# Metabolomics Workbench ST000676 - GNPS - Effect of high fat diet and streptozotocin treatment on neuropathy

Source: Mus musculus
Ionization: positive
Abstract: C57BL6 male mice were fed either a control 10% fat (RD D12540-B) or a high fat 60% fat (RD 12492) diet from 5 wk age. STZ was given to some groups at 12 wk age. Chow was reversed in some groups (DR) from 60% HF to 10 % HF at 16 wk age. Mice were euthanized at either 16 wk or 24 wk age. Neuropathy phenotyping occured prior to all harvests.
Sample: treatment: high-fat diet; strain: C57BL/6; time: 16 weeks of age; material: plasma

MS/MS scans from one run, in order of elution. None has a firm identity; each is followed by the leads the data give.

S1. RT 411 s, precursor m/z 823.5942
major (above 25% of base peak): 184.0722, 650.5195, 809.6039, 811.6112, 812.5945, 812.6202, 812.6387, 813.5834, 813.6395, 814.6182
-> Tentatively the lipid PC 38:6 (C46H80NO8P, [M+NH4]+).

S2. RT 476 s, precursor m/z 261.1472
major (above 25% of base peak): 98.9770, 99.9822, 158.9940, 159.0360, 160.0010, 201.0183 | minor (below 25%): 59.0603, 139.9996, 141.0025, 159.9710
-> Ion formula probably C16H21O3+. Possibly formed in the source.

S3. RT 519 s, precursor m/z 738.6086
major (above 25% of base peak): 369.3506 [C27H45+], 738.6057 [precursor] | minor (below 25%): 161.1326, 233.2244, 243.2118, 287.2738, 580.5331 [C36H70NO4+], 685.5527 [C47H73O3+ (loss of 2 H2O + NH3)], 703.5695 [C47H75O4+ (loss of H2O + NH3)], 721.5967
-> [M+NH4]+ of C47H76O5; a weak lead is CCCCCC(O)C=CC1C(O)CC(=O)C1CC=CCCCC(=O)OC1CCC2(C)C(=CCC3C2CCC2(C)C(C(C)CCCC(C)C)CCC32)C1 or something close to it.
Ranked candidates for C47H76O5 [M+NH4]+: 30% CCCCCC(O)C=CC1C(O)CC(=O)C1CC=CCCCC(=O)OC1CCC2(C)C(=CCC3C2CCC2(C)C(C(C)CCCC(C)C)CCC32)C1; 70% something else

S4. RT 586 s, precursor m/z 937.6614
major (above 25% of base peak): 937.6707 [precursor] | minor (below 25%): 576.5059, 602.5165, 616.4982 [C41H69KO+•], 622.4919, 623.5034, 624.5066, 625.5166, 626.5186 [C43H71K+•], 920.7446
-> Ion formula probably C59H94KO6+.

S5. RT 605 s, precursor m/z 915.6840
major (above 25% of base peak): 915.6866 [precursor] | minor (below 25%): 88.1121, 549.4825 [C37H66K+], 575.5133 [C36H72KO2+], 578.5211 [C39H71K+•], 602.5178 [C41H71K+•], 603.5325 [C39H71O4+], 604.5387 [C39H72O4+•], 898.7341, 898.7651
-> Ion formula probably C57H96KO6+.

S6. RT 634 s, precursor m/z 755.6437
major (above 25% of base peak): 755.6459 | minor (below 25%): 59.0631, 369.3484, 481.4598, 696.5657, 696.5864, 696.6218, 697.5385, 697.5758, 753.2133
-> Ion formula probably C51H83N2O2+. Another ion of the same compound would help confirm this.

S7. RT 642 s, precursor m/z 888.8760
major (above 25% of base peak): 604.6004 [C40H78NO2+], 870.8625 [C58H112NO3+ (loss of H2O)] | minor (below 25%): 264.2678 [C18H34N+], 575.5076, 586.5900 [C40H76NO+], 589.5182, 591.5361 [C38H71O4+], 601.5154, 614.6177, 632.6342 [C42H82NO2+]
-> Ion formula probably C58H114NO4+.
Ranked candidates for C58H113NO4 [M+H]+: 9% CCCCCCCCCCCCCC=CC(O)C(COC(=O)CCCCCCCCCCCCCCCCCCCCC)NC(=O)CCCCCCCCCCCCCCCCC; 4% CCCCCCCCCCCCCC=CC(O)C(COC(=O)CCCCCCCCCCCCCCCCC)NC(=O)CCCCCCCCCCCCCCCCCCCCC (in silico); 87% something else

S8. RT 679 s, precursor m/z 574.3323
major (above 25% of base peak): 149.0224 [C8H5O3+], 205.0850 [C12H13O3+], 279.1590 [C16H23O4+] | minor (below 25%): 296.1845 [C16H26NO4+], 574.3358 [precursor]
-> C32H48NO8+; most likely C16H22O4 as [2M+NH4]+. No structure assigned. Another ion of the same compound would help confirm this.

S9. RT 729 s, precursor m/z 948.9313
major (above 25% of base peak): 621.6162 [C41H81O3+], 647.6323 [C43H83O3+], 675.6616 [C45H87O3+], 948.9296 [precursor] | minor (below 25%): 579.5344 [C37H71O4+], 593.5834 [C39H77O3+], 607.5634 [C39H75O4+], 633.5798, 649.6470 [C43H85O3+], 931.9023 [C61H119O5+ (loss of NH3)]
-> Ion formula probably C61H122NO5+.
